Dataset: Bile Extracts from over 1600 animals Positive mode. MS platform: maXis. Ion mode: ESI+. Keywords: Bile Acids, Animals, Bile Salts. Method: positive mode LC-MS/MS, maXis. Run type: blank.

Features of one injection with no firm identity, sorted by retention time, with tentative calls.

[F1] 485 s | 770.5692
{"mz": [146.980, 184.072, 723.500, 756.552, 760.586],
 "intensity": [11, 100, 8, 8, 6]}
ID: Ion formula probably C43H81NO8P+.
Assigned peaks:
- m/z 756.552 C42H79NO8P+ (CH2 lost)

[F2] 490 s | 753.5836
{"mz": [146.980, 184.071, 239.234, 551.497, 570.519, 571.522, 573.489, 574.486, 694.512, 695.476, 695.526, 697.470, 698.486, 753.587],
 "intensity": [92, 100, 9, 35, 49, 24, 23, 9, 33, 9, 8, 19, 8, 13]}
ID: Ion formula probably C41H83N2NaO6P+.
Assigned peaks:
- m/z 753.587 precursor
- m/z 694.512 C38H74NNaO6P+ (C3H9N lost)
- m/z 239.234 C16H31O+

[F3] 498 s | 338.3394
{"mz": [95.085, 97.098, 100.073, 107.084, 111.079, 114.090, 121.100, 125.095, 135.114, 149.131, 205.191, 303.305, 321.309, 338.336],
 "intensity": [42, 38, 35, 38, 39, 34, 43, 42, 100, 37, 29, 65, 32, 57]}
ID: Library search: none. Formula: undetermined. Precursor loses H2O + NH3 to 303.305.

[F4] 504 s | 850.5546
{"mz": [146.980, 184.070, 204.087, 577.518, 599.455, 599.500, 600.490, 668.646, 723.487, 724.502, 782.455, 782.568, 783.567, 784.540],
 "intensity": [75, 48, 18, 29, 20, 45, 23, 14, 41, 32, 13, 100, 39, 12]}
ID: Ion formula probably C45H82NNaO10P+. Another ion of the same compound would help confirm this.
Assigned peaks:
- m/z 204.087 C8H14NO5+
- m/z 146.980 C2H5NaO4P+

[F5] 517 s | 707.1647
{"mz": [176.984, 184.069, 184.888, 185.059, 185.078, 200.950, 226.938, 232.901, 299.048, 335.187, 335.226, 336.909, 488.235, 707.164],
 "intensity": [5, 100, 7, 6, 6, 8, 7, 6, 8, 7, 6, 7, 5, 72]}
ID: Reads as siloxane background ion. A better scan would help confirm this.

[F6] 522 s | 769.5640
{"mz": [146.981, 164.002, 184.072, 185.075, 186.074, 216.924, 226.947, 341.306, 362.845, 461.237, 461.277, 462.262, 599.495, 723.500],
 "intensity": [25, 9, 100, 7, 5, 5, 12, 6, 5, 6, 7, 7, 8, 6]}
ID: Tentatively the lipid SM 36:1;O2 (C41H83N2O6P, [M+K]+). Another ion of the same compound would help confirm this.

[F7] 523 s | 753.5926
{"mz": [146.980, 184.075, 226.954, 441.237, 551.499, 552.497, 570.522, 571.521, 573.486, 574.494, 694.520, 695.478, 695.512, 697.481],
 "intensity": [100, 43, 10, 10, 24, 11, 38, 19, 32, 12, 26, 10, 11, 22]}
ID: Probably SM 36:1;O2, C41H83N2O6P, as [M+Na]+. A better scan would help confirm this.
Assigned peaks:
- m/z 695.512 C37H73N2NaO6P+ (C4H10 lost)
- m/z 694.520 C38H74NNaO6P+ (C3H9N lost)
- m/z 441.237 C21H39NaO6P+

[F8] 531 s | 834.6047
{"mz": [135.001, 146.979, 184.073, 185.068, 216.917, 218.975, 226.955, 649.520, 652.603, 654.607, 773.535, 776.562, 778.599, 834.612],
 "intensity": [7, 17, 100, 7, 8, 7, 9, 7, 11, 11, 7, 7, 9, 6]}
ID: Probably PC 40:6, C48H84NO8P, as [M+H]+. A better scan would help confirm this.
Assigned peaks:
- m/z 776.562 C45H79NO7P+ (C3H6O lost)
- m/z 652.603 C44H78NO2+

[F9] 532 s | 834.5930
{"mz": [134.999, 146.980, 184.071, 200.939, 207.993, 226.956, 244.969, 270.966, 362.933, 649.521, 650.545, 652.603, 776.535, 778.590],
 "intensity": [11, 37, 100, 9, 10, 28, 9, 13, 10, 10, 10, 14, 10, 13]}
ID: Ion formula probably C48H85NO8P+.

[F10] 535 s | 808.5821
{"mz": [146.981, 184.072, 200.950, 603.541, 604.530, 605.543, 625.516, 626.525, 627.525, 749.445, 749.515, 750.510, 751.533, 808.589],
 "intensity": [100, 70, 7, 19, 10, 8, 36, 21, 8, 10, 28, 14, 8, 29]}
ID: Ion formula probably C46H83NO8P+. A better scan would help confirm this.
Assigned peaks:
- m/z 808.589 precursor
- m/z 751.533 C43H76O8P+ (C3H7N lost)
- m/z 750.510 C42H73NO8P+ (C4H10 lost)
- m/z 749.515 C43H74O8P+ (C3H9N lost)
- m/z 604.530 C38H70NO4+

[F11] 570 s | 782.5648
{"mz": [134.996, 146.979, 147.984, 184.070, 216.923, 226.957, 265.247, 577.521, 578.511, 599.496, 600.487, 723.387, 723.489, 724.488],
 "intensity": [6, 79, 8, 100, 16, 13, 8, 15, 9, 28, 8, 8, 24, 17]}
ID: Ion formula probably C42H82NNaO8P+. Likely class: Glycerophospholipids.
Assigned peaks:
- m/z 724.488 C38H72NNaO8P+ (C4H10 lost)
- m/z 723.489 C39H73NaO8P+ (C3H9N lost)

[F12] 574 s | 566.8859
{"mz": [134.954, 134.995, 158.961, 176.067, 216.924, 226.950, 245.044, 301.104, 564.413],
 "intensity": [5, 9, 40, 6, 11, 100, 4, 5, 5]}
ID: Reads as inorganic or metal-containing ion. A better scan would help confirm this.

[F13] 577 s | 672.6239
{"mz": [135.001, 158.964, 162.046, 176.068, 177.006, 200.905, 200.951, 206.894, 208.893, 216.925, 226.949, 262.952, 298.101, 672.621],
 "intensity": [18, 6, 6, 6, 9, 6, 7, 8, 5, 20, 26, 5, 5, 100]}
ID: Reads as inorganic or metal-containing ion. A better scan would help confirm this.

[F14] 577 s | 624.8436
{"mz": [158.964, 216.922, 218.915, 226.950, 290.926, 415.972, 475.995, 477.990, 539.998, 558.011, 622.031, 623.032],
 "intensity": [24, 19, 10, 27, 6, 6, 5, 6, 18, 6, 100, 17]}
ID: Reads as inorganic or metal-containing ion. A better scan would help confirm this.

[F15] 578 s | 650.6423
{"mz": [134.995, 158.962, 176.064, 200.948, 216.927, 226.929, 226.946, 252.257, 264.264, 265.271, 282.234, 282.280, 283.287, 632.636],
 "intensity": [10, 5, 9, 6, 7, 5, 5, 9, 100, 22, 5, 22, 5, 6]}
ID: Ion formula probably C42H84NO3+. A better scan would help confirm this. Some main peaks are unassigned, so the spectrum may be mixed.

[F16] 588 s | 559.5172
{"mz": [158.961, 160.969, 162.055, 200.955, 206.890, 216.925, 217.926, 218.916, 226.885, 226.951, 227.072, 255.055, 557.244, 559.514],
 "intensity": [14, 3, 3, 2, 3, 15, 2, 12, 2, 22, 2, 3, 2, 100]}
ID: Reads as inorganic or metal-containing ion.

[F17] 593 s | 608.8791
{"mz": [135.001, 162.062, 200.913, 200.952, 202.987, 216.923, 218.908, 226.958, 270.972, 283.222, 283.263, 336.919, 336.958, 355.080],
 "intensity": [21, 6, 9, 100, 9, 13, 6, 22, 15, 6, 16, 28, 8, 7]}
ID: Reads as inorganic or metal-containing ion. A better scan would help confirm this.

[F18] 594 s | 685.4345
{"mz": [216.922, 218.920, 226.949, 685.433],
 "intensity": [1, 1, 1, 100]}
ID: Composition C42H63NaO4P+; not identified further. Another ion of the same compound would help confirm this.

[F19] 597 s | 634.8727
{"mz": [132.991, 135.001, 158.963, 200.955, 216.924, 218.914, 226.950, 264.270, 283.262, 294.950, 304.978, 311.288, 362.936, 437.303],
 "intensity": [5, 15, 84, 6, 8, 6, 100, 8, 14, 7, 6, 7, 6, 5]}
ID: Reads as inorganic or metal-containing ion. A better scan would help confirm this.

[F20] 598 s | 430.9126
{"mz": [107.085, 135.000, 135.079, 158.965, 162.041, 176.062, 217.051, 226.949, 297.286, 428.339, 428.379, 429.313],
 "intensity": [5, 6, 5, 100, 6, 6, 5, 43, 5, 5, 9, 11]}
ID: Reads as inorganic or metal-containing ion.

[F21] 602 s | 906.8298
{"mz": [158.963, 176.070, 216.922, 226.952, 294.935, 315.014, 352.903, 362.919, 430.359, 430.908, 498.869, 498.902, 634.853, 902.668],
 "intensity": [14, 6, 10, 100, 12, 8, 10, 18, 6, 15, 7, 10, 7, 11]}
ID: Probably not a sample metabolite as such: salt cluster ion, C13H13O26Na14+. A better scan would help confirm this.

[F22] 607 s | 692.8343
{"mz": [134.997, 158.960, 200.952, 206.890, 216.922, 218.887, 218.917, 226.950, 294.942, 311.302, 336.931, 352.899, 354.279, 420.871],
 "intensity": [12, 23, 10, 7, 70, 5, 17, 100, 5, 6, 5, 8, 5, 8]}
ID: Reads as inorganic or metal-containing ion.

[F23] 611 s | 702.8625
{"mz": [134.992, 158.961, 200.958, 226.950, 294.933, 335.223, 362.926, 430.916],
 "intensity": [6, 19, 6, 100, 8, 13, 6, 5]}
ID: Probably not a sample metabolite as such: salt cluster ion, C7H14O21P2Na9+. A better scan would help confirm this.

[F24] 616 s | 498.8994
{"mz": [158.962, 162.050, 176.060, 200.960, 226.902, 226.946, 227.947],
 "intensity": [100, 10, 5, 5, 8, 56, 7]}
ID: Reads as inorganic or metal-containing ion.

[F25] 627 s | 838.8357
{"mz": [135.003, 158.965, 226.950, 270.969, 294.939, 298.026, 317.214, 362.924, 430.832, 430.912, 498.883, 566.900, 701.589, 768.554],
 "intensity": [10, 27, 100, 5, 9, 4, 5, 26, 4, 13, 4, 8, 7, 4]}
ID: Probably not a sample metabolite as such: salt cluster ion, C12H8O20F6Na11+.

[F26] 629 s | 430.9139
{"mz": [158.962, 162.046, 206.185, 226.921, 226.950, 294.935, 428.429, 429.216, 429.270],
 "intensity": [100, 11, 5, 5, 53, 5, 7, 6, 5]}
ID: Reads as inorganic or metal-containing ion.

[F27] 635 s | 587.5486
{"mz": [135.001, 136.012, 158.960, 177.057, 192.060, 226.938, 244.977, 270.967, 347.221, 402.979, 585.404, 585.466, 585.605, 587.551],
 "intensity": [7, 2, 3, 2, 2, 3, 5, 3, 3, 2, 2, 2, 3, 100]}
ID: Reads as inorganic or metal-containing ion. A better scan would help confirm this.

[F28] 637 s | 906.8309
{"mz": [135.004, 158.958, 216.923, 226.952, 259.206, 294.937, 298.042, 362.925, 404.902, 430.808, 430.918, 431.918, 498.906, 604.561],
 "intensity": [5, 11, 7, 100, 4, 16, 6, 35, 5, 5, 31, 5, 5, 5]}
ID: Probably not a sample metabolite as such: salt cluster ion, C13H13O26Na14+. A better scan would help confirm this.

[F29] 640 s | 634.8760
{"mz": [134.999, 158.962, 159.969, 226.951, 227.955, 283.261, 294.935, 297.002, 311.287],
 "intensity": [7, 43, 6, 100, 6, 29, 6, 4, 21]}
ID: Reads as inorganic or metal-containing ion.
